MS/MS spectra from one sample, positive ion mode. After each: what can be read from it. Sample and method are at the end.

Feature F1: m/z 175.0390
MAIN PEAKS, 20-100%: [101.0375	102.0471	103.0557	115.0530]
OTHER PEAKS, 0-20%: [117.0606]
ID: Best ion formula, uncertain: C10H7O3+. May be an in-source fragment. Retention 2.0 min.

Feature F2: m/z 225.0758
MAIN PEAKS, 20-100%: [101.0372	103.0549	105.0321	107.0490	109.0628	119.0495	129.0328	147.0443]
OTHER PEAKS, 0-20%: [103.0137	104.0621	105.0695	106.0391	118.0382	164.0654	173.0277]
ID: Ion C11H13O5+, likely [M+H]+ of C11H12O5; structure open. This scan alone may not settle the call. Retention 2.1 min.

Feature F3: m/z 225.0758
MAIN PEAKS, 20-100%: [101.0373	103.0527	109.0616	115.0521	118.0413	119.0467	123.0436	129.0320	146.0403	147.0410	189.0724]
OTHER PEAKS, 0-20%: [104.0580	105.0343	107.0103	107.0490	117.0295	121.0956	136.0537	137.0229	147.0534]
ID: Ion formula C11H13O5+; adduct and structure open. This scan alone may not settle the call. Some main peaks are unassigned, so the spectrum may be mixed. Retention 2.1 min.

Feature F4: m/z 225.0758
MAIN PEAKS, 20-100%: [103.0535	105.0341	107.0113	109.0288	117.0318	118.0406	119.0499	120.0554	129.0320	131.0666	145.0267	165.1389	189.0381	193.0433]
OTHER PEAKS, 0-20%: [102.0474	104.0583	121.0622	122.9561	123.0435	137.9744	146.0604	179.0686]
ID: Ion formula C11H13O5+; adduct and structure open. This scan alone may not settle the call. Retention 2.1 min.

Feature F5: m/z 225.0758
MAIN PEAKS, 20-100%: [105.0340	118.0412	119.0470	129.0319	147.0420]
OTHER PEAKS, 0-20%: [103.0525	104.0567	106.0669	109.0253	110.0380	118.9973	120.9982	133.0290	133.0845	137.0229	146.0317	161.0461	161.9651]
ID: Main product ions: 137.0229 C7H5O3+, 129.0319 C9H5O+, 118.9973 C3H3O5+. Best ion formula, uncertain: C11H13O5+. Some main peaks are unassigned, so the spectrum may be mixed. Retention 2.1 min.

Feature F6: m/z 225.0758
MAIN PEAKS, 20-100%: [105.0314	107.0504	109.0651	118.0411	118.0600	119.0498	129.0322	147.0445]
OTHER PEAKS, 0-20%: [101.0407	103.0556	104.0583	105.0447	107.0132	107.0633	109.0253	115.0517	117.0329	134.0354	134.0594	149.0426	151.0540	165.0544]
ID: Ion formula C11H13O5+; adduct and structure open. This scan alone may not settle the call. Retention 2.1 min.

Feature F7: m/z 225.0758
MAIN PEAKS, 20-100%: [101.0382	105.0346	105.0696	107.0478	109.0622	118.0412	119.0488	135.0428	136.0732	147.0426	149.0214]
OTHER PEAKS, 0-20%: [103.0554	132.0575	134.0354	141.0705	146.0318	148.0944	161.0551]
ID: Peaks explained: 135.0428 C8H7O2+, 101.0382 C8H5+. Ion C11H13O5+, likely [M+H]+ of C11H12O5; structure open. Retention 2.2 min.
Chance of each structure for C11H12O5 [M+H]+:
  Sinapic acid, COc1cc(C=CC(=O)O)cc(OC)c1O: 24%
  none of these: 76%

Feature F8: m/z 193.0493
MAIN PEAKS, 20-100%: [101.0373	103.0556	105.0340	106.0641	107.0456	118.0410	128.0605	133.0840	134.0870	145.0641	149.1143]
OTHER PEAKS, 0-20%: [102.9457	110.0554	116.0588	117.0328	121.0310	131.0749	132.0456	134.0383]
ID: Ion formula C10H9O4+; adduct and structure open. This scan alone may not settle the call. Some main peaks are unassigned, so the spectrum may be mixed. Retention 2.2 min.

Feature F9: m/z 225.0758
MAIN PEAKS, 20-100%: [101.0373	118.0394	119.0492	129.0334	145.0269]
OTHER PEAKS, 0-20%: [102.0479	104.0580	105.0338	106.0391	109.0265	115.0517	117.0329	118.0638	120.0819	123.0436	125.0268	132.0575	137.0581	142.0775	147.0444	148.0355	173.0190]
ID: Ion C11H13O5+, likely [M+H]+ of C11H12O5; structure open. This scan alone may not settle the call. Retention 2.2 min.
Chance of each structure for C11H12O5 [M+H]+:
  Sinapic acid, COc1cc(C=CC(=O)O)cc(OC)c1O: 19%
  none of these: 81%

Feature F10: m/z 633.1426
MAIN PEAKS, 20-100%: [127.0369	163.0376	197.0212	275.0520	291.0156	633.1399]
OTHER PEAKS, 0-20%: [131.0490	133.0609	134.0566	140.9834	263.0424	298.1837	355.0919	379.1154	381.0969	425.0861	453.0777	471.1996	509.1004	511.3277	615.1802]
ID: Best ion formula, uncertain: C24H34KO17+. Another ion of the same compound would help confirm this. Retention 2.2 min.

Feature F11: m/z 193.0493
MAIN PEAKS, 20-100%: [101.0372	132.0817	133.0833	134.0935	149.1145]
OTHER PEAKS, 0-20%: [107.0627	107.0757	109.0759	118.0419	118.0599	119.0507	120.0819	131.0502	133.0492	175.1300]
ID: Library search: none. No formula scored well. Retention 2.2 min.

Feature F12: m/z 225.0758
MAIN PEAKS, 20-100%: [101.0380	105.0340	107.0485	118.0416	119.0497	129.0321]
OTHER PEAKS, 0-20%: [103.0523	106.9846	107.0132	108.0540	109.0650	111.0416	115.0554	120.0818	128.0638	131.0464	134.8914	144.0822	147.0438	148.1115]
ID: Ion formula C11H13O5+; adduct and structure open. This scan alone may not settle the call. Retention 2.2 min.

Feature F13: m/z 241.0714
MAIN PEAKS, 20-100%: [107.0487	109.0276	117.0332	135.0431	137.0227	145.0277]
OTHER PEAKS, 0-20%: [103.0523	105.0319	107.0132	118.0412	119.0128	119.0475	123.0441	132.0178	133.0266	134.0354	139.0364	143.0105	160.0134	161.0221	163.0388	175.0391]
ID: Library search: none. Formula candidates: C12H9N4O2+ (score 0.88, explains 68%). Top candidate: [M+H]+ of C12H8N4O2. By mass alone: 109.0276 C6H5O2+, 107.0487 C7H7O+. Retention 2.3 min.

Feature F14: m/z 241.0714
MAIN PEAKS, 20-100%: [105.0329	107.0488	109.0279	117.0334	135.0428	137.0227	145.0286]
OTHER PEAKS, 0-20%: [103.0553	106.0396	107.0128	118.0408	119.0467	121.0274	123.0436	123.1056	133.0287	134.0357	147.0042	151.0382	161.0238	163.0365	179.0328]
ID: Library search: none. No formula scored well. By mass alone: 109.0279 C6H5O2+, 107.0488 C7H7O+, 106.0396 C5H4N3+. Retention 2.3 min.

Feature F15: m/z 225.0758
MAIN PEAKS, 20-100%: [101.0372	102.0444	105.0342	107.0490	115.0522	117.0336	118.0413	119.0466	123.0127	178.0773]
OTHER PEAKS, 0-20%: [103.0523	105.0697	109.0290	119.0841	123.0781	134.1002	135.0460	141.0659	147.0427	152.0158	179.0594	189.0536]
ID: Fragment formulas: 117.0336 C8H5O+, 107.0490 C7H7O+, 101.0372 C8H5+. Ion C11H13O5+, likely [M+H]+ of C11H12O5; structure open. Some main peaks are unassigned, so the spectrum may be mixed. Retention 2.3 min.

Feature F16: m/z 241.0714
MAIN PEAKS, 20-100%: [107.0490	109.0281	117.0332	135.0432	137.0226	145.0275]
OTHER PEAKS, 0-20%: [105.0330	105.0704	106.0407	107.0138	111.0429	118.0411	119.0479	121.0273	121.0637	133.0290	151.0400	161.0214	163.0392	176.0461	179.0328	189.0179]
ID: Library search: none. No formula scored well. Neutral losses: C5H8O4 to 109.0281. By mass alone: 109.0281 C6H5O2+, 107.0490 C7H7O+. Retention 2.3 min.

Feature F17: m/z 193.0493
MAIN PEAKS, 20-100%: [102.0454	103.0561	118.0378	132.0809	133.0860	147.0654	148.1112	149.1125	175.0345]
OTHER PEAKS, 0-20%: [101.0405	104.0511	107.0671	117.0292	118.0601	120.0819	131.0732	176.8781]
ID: Best ion formula, uncertain: C10H9O4+. This scan alone may not settle the call. Some main peaks are unassigned, so the spectrum may be mixed. Retention 2.3 min.

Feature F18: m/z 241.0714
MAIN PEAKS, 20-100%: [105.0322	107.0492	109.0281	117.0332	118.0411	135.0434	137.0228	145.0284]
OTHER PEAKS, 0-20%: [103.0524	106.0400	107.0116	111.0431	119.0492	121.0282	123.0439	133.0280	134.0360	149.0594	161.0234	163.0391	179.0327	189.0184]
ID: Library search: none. No formula scored well. Neutral losses: C5H8O4 to 109.0281. By mass alone: 123.0439 C7H7O2+, 109.0281 C6H5O2+, 107.0492 C7H7O+. Retention 2.3 min.

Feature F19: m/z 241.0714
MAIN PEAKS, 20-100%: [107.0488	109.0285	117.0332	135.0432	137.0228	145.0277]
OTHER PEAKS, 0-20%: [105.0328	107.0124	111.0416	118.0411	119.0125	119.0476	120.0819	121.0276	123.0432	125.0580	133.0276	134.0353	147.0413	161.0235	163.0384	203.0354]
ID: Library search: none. No formula scored well. Neutral losses: C5H8O4 to 109.0285. By mass alone: 123.0432 C7H7O2+, 107.0488 C7H7O+. Retention 2.3 min.

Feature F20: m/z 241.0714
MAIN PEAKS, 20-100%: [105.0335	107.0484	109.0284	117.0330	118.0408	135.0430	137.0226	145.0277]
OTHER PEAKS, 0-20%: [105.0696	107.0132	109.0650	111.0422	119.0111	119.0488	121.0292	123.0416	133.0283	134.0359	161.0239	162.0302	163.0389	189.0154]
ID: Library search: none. No formula scored well. Neutral losses: C5H8O4 to 109.0284. By mass alone: 109.0284 C6H5O2+, 107.0484 C7H7O+, 105.0696 C8H9+. Retention 2.4 min.

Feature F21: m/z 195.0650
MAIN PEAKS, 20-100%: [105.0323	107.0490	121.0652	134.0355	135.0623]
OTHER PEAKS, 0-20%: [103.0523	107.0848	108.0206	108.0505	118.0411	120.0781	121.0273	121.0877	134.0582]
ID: Peaks explained: 121.0273 C7H5O2+, 107.0848 C8H11+, 107.0490 C7H7O+, 105.0323 C7H5O+. Best ion formula, uncertain: C10H11O4+. Retention 2.4 min.

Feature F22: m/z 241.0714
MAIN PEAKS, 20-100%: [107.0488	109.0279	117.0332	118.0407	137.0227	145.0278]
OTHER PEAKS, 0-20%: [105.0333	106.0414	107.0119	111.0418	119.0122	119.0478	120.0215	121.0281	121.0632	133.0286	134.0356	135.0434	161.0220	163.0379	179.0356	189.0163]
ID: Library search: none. No formula scored well. By mass alone: 109.0279 C6H5O2+, 107.0488 C7H7O+. Retention 2.4 min.

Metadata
Species: Oldenlandia diffusa
MS platform: 6545 Q-TOF LC/MS
Study design: Herbal medicine extract of Oldenlandia diffusa (BHSSC) was prepared with 50% ethanol and profiled by LC-Q-TOF in positive ion mode. Five replicate data-dependent acquisition runs are provided with no comparison groups.
Preparation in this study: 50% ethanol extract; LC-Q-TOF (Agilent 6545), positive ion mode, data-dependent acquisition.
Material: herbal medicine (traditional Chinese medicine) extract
Extract: 50% ethanol
Project: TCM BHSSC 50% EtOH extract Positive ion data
